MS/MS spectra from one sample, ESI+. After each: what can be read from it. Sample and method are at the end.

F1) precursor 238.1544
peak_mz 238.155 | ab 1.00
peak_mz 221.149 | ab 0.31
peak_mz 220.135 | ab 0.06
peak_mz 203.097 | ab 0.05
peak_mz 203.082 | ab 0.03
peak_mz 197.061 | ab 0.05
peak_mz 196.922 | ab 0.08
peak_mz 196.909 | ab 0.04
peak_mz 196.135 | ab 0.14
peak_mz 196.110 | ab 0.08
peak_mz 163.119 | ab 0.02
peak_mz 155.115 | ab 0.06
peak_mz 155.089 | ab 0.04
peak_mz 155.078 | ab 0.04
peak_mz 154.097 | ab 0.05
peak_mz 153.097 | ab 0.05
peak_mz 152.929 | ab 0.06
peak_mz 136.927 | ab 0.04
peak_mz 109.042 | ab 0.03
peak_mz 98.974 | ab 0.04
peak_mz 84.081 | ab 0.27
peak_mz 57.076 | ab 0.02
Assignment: Best ion formula, uncertain: C12H20N3O2+. This ion alone may not settle the call. Elutes at 0.1 min.

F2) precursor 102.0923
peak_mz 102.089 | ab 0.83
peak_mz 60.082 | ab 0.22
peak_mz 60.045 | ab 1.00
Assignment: Mass differences fit C2H2O to 60.082, C3H6 to 60.045. By mass alone: 60.082 C3H10N+, 60.045 C2H6NO+. No confident formula. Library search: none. Elutes at 0.3 min.

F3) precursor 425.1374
peak_mz 335.095 | ab 0.32 | label C17H19O5S+
peak_mz 317.085 | ab 0.06 | label C17H17O4S+
peak_mz 290.062 | ab 0.02
peak_mz 266.092 | ab 0.13
peak_mz 248.085 | ab 0.04
peak_mz 220.035 | ab 0.12 | label C11H8O5+•
peak_mz 217.057 | ab 0.35 | label C8H11NO6+•
peak_mz 203.074 | ab 0.03
peak_mz 202.025 | ab 0.13
peak_mz 200.031 | ab 0.05
peak_mz 176.064 | ab 0.10
peak_mz 172.036 | ab 0.03
peak_mz 160.037 | ab 1.00
peak_mz 148.056 | ab 0.07
peak_mz 114.034 | ab 0.10
peak_mz 91.052 | ab 0.02
Assignment: [M+H]+ of C19H24N2O7S; a weak lead is Furbucillin, CC(C)CC(OC(=O)c1ccco1)C(=O)NC1C(=O)N2C1SC(C)(C)C2C(=O)O or something close to it. Elutes at 0.3 min.

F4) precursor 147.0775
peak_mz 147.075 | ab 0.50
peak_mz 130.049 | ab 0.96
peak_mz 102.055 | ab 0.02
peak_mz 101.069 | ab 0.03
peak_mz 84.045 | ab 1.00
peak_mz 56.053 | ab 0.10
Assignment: By mass alone: 130.049 C5H8NO3+, 84.045 C4H6NO+. Commonly read as 84.045 (glutamate or glutamine fragment), though other structures fit. No confident formula. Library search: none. Elutes at 0.4 min.

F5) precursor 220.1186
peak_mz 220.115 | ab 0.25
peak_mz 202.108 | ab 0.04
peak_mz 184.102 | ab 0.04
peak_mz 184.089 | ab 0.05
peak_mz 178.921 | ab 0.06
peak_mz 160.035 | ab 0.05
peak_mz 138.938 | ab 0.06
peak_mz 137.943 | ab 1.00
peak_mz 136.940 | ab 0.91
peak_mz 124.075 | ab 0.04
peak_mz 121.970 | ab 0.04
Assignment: Composition C9H18NO5+; not identified further. Much of the strong signal is not assigned to this ion. Elutes at 0.4 min.

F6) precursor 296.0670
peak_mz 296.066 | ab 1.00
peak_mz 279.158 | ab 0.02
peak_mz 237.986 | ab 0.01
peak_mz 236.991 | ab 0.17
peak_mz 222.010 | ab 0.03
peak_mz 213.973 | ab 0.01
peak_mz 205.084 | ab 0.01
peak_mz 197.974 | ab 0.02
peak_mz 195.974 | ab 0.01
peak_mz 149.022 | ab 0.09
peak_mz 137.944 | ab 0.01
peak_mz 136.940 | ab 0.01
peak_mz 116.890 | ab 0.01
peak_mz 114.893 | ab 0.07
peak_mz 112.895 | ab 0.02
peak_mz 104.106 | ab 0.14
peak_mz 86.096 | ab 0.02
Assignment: By mass alone: 86.096 C5H12N+. No confident formula. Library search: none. Elutes at 0.4 min.

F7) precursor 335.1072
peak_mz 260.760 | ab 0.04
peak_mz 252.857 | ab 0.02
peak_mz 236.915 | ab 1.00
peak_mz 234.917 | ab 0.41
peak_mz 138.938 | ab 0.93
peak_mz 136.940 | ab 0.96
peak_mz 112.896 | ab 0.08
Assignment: Best ion formula, uncertain: C16H19N2O4S+. Much of the strong signal is not assigned to this ion. Elutes at 0.4 min.

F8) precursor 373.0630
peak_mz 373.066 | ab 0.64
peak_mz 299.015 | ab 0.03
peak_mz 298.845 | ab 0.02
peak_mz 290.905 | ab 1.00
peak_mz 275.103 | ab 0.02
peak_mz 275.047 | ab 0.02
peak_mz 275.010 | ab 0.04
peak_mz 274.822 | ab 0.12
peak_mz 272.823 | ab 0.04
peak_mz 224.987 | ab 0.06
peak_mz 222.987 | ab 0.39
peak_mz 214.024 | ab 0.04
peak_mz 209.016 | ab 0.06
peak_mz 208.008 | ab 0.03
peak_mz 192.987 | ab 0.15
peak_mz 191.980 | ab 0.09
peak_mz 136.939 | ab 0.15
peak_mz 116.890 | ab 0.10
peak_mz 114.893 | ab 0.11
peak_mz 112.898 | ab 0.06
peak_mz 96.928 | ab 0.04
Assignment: Reads as inorganic or metal-containing ion. Elutes at 0.4 min.

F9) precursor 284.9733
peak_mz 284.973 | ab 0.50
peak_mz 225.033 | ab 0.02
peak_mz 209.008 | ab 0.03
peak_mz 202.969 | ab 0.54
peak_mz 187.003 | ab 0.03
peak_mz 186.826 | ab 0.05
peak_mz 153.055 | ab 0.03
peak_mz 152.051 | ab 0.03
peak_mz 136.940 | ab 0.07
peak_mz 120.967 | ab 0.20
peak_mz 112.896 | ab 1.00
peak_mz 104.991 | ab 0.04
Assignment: Reads as inorganic or metal-containing ion. Elutes at 0.4 min.

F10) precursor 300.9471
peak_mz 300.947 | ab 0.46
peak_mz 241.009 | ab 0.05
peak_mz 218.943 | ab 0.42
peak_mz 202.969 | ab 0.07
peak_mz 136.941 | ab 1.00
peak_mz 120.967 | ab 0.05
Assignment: Reads as inorganic or metal-containing ion. Elutes at 0.4 min.

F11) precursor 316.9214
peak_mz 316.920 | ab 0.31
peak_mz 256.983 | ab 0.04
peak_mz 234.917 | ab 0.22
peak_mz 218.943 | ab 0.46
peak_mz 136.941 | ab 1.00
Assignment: Probably not a sample metabolite as such: salt cluster ion, C4H9O8PNaK2+. Elutes at 0.4 min.

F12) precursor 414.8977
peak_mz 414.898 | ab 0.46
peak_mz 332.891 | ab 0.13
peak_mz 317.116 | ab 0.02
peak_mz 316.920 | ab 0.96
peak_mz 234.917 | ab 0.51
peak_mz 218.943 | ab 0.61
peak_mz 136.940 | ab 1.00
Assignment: Reads as inorganic or metal-containing ion. Elutes at 0.4 min.

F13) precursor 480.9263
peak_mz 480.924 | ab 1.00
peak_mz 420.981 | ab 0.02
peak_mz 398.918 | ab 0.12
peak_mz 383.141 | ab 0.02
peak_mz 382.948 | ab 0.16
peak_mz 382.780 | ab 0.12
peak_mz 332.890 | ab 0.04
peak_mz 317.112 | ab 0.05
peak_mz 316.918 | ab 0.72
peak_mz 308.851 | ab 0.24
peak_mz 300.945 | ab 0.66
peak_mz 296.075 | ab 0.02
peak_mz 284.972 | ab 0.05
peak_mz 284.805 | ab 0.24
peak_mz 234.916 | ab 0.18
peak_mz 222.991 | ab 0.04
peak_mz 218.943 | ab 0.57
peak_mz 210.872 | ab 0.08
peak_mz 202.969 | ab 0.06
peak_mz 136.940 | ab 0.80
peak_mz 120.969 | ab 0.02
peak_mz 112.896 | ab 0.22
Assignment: Reads as inorganic or metal-containing ion. Elutes at 0.4 min.

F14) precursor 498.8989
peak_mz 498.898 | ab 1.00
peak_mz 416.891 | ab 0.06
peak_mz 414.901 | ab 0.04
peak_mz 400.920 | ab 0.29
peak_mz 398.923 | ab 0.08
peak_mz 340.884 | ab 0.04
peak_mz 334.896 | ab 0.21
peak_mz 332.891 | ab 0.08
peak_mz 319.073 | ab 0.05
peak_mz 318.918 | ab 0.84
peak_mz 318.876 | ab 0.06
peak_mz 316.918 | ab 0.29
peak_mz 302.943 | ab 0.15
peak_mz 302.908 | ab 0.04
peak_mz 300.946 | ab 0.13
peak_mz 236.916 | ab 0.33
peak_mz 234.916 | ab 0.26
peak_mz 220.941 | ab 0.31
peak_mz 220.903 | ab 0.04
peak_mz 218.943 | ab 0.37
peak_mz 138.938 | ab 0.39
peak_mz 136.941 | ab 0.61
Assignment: Reads as inorganic or metal-containing ion. Elutes at 0.4 min.

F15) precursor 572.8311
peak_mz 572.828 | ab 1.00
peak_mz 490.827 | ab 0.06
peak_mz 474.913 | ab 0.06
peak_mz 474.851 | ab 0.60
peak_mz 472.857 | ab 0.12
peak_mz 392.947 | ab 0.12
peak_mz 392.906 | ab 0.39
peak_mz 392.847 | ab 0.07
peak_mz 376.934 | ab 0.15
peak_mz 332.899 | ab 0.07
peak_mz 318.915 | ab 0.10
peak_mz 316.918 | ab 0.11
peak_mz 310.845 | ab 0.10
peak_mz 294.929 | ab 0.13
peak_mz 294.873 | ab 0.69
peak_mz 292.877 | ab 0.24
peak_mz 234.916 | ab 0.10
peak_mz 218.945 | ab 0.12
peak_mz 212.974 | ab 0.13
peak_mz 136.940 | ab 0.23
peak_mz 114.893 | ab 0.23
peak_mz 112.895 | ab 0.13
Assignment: Reads as inorganic or metal-containing ion. Elutes at 0.4 min.

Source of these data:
Species: Homo sapiens
This injection: strain: HuH-7_Lok; time: 24 hours; material: cells; treatment: BSA-oleic acid; medium: delipidated serum DMEM; genotype: LOC antisense knockdown; method: positive mode QTOF; dose: 200 uM
Project: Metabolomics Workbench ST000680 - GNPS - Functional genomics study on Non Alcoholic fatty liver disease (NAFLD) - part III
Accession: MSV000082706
